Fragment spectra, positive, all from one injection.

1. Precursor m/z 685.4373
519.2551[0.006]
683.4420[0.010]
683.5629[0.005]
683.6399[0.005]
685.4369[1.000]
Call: The ion is C42H63NaO4P+. This ion alone may not settle the call. Retention 7.6 min.

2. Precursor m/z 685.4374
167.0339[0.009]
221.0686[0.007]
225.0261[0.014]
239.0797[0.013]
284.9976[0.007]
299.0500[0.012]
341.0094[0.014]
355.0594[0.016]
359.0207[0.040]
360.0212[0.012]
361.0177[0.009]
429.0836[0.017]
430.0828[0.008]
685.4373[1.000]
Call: Ion formula probably C42H63NaO4P+. This ion alone may not settle the call. Retention 8.8 min.

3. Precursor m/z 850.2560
223.0470[0.212] "C10H9NO5+•"
281.0387[0.104]
284.9976[0.240]
299.0508[0.347]
300.0512[0.111]
341.0086[0.104]
355.0609[1.000]
356.0617[0.327]
357.0598[0.195] "C18H13O8+"
359.0204[0.328]
360.0218[0.109]
371.0929[0.274]
429.0823[0.223] "C21H17O10+"
430.0840[0.095]
Call: Ion formula probably C42H44NO18+. This ion alone may not settle the call. (p = 0.78). Retention 7.7 min.

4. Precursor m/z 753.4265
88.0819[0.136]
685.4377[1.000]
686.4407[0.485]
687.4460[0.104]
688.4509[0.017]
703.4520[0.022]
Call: Candidate ion formulas, none certain: C40H67O9P2+ (score 0.11, explains 76%). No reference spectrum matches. Retention 8.3 min.

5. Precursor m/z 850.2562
223.0470[0.201] "C10H9NO5+•"
281.0382[0.119]
284.9975[0.212]
297.0712[0.094]
299.0506[0.344]
341.0093[0.101]
355.0614[1.000]
356.0620[0.360]
357.0585[0.200]
359.0197[0.343]
360.0204[0.103]
371.0930[0.315]
372.0935[0.106]
429.0820[0.242] "C21H17O10+"
Call: Ion formula probably C42H44NO18+. This ion alone may not settle the call. (p = 0.78). Retention 7.6 min.

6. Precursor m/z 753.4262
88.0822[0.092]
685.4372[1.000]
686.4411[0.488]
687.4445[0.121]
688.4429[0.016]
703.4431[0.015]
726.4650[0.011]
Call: Candidate ion formulas, none certain: C40H67O9P2+ (score 0.11, explains 76%). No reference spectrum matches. Retention 8.4 min.

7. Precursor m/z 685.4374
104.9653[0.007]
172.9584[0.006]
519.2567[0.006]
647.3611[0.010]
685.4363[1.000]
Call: The ion is C42H63NaO4P+. This ion alone may not settle the call. Retention 7.7 min.

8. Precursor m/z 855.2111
223.0475[0.030]
284.9974[0.023]
299.0514[0.040]
300.0500[0.023]
301.0478[0.021] "C17H10NaO4+"
355.0618[0.091]
356.0621[0.066]
357.0601[0.070] "C18H13O8+"
358.0603[0.019]
359.0197[0.035]
360.0209[0.024]
361.0174[0.022] "C14H10NaO10+"
371.0923[0.023] "C23H15O5+"
855.2106[1.000] "C42H40NaO18+ precursor"
Call: Ion formula probably C42H40NaO18+. A better scan would help confirm this. (p = 0.78). Retention 7.6 min.

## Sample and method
Mass spectrometer: impact HD
Study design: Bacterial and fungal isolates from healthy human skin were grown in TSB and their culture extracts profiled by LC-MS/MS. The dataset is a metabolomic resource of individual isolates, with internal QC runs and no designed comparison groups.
Sample: run type: pooled QC
Project: Human Skin Microbiome Isolates
Repository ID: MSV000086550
